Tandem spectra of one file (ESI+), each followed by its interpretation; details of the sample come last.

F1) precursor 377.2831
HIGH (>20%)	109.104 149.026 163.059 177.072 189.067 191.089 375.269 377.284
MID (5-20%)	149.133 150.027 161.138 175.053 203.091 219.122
Small ions: 161.138 C6H17N4O+, 149.133 C11H17+. No confident formula. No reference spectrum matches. RT 472 s.

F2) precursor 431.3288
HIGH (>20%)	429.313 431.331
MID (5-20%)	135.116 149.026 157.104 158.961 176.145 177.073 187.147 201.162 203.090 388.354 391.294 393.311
Formula candidates: C23H47N2O3S+ 0.09. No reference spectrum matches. RT 513 s.

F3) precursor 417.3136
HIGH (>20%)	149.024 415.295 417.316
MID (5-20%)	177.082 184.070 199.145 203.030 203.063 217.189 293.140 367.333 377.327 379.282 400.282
Formula candidates: C22H45N2O3S+ 0.15. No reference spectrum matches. RT 506 s.

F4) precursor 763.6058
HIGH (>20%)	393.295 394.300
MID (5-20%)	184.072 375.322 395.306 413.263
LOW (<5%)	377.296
The ion is C44H84NaO8+. A better scan would help confirm this. Confidence 0.95. RT 489 s.

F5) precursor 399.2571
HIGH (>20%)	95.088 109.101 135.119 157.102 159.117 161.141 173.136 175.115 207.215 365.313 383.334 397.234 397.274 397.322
Small ions: 161.141 C6H17N4O+, 159.117 C12H15+, 157.102 C12H13+. No confident formula. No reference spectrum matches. RT 477 s.

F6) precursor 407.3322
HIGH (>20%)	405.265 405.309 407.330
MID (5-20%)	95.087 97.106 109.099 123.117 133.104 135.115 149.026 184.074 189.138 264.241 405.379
Small ions: 123.117 C9H15+. No confident formula. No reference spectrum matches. RT 512 s.

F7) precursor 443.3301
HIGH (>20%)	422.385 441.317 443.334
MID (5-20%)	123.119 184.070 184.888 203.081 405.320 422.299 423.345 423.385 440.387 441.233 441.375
No confident formula. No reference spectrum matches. RT 522 s.

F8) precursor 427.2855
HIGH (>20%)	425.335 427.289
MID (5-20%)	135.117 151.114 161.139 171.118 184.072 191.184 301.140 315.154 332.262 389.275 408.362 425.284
Small ions: 161.139 C6H17N4O+, 135.117 C10H15+. No confident formula. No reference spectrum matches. RT 496 s.

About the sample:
Source given for the study: animalia
MS platform: maXis
Preparation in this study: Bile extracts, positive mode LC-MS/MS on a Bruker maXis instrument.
Material: bile
Method: positive mode LC-MS/MS, maXis
Dataset: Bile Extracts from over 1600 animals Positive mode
Keywords: Bile Acids, Animals, Bile Salts
MassIVE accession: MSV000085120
